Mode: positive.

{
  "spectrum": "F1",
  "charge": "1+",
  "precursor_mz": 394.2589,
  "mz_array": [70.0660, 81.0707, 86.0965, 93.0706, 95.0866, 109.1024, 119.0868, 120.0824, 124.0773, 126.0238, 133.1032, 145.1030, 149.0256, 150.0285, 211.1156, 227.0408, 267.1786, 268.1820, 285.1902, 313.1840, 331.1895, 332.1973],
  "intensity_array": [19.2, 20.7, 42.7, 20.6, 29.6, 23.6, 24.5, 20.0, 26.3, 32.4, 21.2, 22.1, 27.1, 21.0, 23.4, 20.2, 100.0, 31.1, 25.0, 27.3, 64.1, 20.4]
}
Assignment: The ion is C22H36NO5+. This scan alone may not settle the call. Some main peaks are unassigned, so the spectrum may be mixed. tR 3.3 min.

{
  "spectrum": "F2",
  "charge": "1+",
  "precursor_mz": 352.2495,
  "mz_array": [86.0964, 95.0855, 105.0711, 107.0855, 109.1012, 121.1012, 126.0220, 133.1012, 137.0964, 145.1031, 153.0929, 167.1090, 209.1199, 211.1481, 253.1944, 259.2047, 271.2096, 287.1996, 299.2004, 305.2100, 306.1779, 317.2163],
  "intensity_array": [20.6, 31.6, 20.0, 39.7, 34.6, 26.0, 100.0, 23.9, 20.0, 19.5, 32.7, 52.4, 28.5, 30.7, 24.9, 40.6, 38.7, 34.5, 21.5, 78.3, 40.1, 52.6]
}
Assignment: The ion is C20H34NO4+. This scan alone may not settle the call. Confidence 0.96. tR 3.3 min.
Peaks:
- 95.0855 = C7H11+
- 107.0855 = C8H11+
- 109.1012 = C8H13+
- 121.1012 = C9H13+
- 133.1012 = C10H13+
- 137.0964 = C9H13O+
- 253.1944 = C19H25+ (CH9NO4 lost)
- 259.2047 = C18H27O+ (C2H7NO3 lost)
- 287.1996 = C19H27O2+ (CH7NO2 lost)
- 299.2004 = C20H27O2+ (2 H2O + NH3 lost)
- 305.2100 = C19H29O3+ (CH5NO lost)

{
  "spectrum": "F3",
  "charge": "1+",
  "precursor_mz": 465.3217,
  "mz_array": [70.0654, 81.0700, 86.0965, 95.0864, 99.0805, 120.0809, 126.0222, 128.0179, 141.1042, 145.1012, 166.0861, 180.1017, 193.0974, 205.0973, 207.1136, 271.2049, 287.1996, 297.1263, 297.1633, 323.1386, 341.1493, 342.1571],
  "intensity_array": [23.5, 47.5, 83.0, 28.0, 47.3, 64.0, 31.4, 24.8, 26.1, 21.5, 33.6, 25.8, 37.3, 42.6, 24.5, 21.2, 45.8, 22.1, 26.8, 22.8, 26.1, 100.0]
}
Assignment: Low-mass fragments fit 145.1012 C11H13+, 120.0809 C8H10N+, 95.0864 C7H11+, 86.0965 C5H12N+, 81.0700 C6H9+, 70.0654 C4H8N+. tR 3.3 min.

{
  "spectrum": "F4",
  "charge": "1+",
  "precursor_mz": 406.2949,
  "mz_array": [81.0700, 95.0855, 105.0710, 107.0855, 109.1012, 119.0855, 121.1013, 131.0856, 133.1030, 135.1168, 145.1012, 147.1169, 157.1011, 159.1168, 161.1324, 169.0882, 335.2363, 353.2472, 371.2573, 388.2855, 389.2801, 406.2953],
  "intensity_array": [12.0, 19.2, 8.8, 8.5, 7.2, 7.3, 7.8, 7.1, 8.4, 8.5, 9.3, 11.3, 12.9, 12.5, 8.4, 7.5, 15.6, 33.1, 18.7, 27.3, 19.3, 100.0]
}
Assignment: C24H40NO4+; most likely C24H39NO4 as [M+H]+. No structure assigned. Class: Steroids and steroid derivatives. This scan alone may not settle the call. Confidence 0.76. tR 3.3 min.
Peaks:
- 81.0700 = C6H9+
- 95.0855 = C7H11+
- 107.0855 = C8H11+
- 109.1012 = C8H13+
- 119.0855 = C9H11+
- 121.1013 = C9H13+
- 131.0856 = C10H11+
- 135.1168 = C10H15+
- 145.1012 = C11H13+
- 147.1169 = C11H15+
- 157.1011 = C12H13+
- 159.1168 = C12H15+
- 161.1324 = C12H17+
- 169.0882 = C12H11N+•
- 335.2363 = C24H31O+ (H9NO3 lost)
- 353.2472 = C24H33O2+ (2 H2O + NH3 lost)
- 371.2573 = C24H35O3+ (H2O + NH3 lost)
- 388.2855 = C24H38NO3+ (H2O lost)
- 406.2953 = C24H40NO4+ precursor

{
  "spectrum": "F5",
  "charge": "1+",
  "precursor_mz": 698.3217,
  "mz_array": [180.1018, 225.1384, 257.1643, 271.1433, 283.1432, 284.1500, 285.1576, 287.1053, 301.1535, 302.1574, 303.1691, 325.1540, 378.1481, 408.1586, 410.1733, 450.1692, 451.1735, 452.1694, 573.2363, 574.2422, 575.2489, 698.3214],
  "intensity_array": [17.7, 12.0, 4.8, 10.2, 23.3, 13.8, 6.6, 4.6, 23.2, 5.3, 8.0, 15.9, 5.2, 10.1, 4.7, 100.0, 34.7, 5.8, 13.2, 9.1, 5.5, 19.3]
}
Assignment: C35H48N5O8S+; most likely C35H47N5O8S as [M+H]+. No structure assigned. Confidence 0.85. tR 3.2 min.
Peaks:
- 180.1018 = C10H14NO2+
- 257.1643 = C16H21N2O+
- 408.1586 = C19H26N3O5S+
- 452.1694 = C25H26NO7+
- 573.2363 = C28H37N4O7S+
- 574.2422 = C33H36NO8+
- 698.3214 = C35H48N5O8S+ precursor

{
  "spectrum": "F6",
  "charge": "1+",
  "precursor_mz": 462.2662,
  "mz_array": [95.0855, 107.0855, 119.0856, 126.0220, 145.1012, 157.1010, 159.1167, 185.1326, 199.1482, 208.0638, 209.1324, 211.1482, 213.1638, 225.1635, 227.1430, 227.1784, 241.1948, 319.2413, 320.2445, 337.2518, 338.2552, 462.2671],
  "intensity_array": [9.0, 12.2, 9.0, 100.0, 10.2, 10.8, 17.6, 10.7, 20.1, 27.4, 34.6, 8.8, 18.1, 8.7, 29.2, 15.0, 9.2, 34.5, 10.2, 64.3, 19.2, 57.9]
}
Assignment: Best ion formula, uncertain: C26H40NO4S+. Confidence 0.64. tR 3.2 min.
Peaks:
- 95.0855 = C7H11+
- 107.0855 = C8H11+
- 119.0856 = C9H11+
- 126.0220 = C2H8NO3S+
- 145.1012 = C11H13+
- 157.1010 = C12H13+
- 159.1167 = C12H15+
- 185.1326 = C14H17+
- 199.1482 = C15H19+
- 208.0638 = C7H14NO4S+
- 209.1324 = C16H17+
- 211.1482 = C16H19+
- 213.1638 = C16H21+
- 225.1635 = C17H21+
- 227.1430 = C16H19O+
- 227.1784 = C17H23+
- 241.1948 = C18H25+
- 319.2413 = C24H31+
- 337.2518 = C24H33O+
- 462.2671 = C26H40NO4S+ precursor

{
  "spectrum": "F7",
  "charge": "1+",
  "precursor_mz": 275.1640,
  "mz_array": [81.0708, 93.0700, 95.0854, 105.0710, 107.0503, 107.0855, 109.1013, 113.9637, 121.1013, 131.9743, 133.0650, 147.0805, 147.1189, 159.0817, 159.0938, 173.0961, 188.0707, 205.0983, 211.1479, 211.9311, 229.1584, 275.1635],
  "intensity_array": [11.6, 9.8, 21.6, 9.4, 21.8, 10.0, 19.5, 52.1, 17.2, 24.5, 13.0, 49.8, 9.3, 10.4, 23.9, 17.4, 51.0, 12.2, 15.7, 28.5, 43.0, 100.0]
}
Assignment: C17H23O3+; most likely C17H22O3 as [M+H]+. No structure assigned. tR 3.2 min.

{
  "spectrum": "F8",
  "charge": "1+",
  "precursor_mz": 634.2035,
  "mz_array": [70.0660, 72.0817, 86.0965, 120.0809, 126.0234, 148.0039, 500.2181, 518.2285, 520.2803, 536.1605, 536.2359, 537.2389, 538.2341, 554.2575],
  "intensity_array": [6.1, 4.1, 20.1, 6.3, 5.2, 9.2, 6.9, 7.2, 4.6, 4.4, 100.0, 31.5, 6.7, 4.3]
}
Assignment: Low-mass fragments fit 120.0809 C8H10N+, 86.0965 C5H12N+, 70.0660 C4H8N+. tR 3.2 min.

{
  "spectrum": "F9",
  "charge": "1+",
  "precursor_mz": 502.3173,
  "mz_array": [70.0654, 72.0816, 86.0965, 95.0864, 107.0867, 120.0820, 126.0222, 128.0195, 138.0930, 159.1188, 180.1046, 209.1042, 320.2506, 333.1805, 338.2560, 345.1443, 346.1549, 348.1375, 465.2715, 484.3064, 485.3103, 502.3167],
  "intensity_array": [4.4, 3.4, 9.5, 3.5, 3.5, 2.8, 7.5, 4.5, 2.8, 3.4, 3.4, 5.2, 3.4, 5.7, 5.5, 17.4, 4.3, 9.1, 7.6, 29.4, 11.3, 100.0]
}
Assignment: Best ion formula, uncertain: C29H44NO6+. This scan alone may not settle the call. tR 3.3 min.

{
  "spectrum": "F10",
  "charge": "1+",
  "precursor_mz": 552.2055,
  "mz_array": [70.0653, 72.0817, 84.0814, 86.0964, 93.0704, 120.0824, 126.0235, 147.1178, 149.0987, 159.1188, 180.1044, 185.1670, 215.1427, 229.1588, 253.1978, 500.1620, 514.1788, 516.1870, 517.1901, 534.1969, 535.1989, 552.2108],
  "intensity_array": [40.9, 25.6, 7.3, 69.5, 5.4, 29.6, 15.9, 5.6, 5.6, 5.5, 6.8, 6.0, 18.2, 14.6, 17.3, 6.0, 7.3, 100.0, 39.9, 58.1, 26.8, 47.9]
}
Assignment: Neutral losses: H2O to 534.1969, 2 H2O to 516.1870. Low-mass fragments fit 147.1178 C11H15+, 93.0704 C7H9+, 86.0964 C5H12N+, 84.0814 C5H10N+, 72.0817 C4H10N+, 70.0653 C4H8N+. tR 3.3 min.

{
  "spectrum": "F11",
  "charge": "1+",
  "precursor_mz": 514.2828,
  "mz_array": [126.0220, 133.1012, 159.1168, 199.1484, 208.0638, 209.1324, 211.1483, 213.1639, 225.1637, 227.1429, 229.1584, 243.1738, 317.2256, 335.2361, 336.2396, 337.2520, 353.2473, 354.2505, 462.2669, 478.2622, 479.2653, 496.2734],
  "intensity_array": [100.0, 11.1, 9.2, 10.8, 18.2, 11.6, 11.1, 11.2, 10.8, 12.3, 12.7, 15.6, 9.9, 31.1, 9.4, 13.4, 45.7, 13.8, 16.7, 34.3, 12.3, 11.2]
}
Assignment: Tentatively 7-oxo-taurodeoxycholate, CC(CCC(=O)NCCS(=O)(=O)O)C1CCC2C3C(=O)CC4CC(O)CCC4(C)C3CC(O)C12C (C26H43NO7S, [M+H]+). Confidence 0.51. tR 3.3 min.
Candidates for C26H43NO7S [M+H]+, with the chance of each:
- 7-oxo-taurodeoxycholate, CC(CCC(=O)NCCS(=O)(=O)O)C1CCC2C3C(=O)CC4CC(O)CCC4(C)C3CC(O)C12C: 0.51
- other: 0.49
Peaks:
- 126.0220 = C2H8NO3S+
- 133.1012 = C10H13+
- 159.1168 = C12H15+
- 199.1484 = C15H19+
- 208.0638 = C7H14NO4S+
- 209.1324 = C16H17+
- 211.1483 = C16H19+
- 213.1639 = C16H21+
- 225.1637 = C17H21+
- 227.1429 = C16H19O+
- 229.1584 = C16H21O+
- 243.1738 = C17H23O+
- 317.2256 = C24H29+
- 335.2361 = C24H31O+
- 337.2520 = C24H33O+
- 353.2473 = C24H33O2+
- 478.2622 = C26H40NO5S+ (2 H2O lost)
- 496.2734 = C26H42NO6S+ (H2O lost)

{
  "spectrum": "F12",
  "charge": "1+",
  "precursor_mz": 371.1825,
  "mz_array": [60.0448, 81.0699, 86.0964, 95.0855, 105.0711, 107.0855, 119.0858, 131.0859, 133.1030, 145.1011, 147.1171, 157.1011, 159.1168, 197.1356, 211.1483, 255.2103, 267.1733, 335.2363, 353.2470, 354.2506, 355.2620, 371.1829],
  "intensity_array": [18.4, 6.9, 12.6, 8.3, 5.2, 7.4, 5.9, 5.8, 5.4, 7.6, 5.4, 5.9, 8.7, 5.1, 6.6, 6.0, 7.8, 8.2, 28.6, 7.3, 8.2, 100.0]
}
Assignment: Low-mass fragments fit 159.1168 C12H15+, 157.1011 C12H13+, 147.1171 C11H15+, 145.1011 C11H13+, 131.0859 C10H11+, 119.0858 C9H11+, 107.0855 C8H11+, 95.0855 C7H11+, 86.0964 C5H12N+, 81.0699 C6H9+, 60.0448 C2H6NO+. tR 3.4 min.

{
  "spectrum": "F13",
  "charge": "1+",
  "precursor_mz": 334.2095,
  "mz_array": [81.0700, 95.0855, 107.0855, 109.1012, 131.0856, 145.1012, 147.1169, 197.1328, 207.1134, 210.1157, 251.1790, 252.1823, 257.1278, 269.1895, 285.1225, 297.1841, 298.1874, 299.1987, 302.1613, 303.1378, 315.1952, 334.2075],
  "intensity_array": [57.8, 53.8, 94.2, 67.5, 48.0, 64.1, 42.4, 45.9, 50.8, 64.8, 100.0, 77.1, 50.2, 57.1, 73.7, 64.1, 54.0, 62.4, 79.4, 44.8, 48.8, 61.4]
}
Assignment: The ion is C20H29O4+. What was isolated is the M+1 isotope of that ion. Confidence 0.98. tR 3.2 min.

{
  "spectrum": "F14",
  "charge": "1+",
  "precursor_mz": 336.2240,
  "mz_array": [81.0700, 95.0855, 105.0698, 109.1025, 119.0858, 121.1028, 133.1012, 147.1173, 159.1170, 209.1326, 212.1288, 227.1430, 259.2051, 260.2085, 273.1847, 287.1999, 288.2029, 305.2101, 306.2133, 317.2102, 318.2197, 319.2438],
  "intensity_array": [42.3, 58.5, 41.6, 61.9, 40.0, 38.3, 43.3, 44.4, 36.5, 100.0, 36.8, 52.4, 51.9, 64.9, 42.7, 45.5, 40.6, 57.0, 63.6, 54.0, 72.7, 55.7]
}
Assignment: Neutral losses: CH2O to 306.2133. Low-mass fragments fit 133.1012 C10H13+, 119.0858 C9H11+, 105.0698 C8H9+, 95.0855 C7H11+, 81.0700 C6H9+. tR 3.3 min.

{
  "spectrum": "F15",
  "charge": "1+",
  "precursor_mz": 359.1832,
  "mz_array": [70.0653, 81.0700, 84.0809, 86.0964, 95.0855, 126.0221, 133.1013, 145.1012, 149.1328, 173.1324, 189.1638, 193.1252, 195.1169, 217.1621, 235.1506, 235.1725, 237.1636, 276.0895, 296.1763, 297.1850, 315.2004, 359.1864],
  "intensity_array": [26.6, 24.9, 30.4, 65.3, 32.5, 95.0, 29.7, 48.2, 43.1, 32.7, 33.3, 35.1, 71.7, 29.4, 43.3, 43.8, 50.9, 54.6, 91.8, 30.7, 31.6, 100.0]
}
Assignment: Low-mass fragments fit 173.1324 C13H17+, 149.1328 C11H17+, 145.1012 C11H13+, 133.1013 C10H13+, 95.0855 C7H11+, 86.0964 C5H12N+, 84.0809 C5H10N+, 81.0700 C6H9+, 70.0653 C4H8N+. tR 3.3 min.

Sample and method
Species: Mus musculus
Acquired on: Q-Exactive
Preparation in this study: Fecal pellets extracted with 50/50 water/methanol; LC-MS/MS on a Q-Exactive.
Cage: 4
Time: collection 8
Material: feces
Setting: On counter
Treatment: room air control
Latitude and longitude as deposited: 32.84 N, 117.26 W
Extract: 50/50 water/methanol
Genotype: LDLR knockout
Dose: 8 weeks
Medium: high-fat diet
Project: Mouse Fecal Metabolites
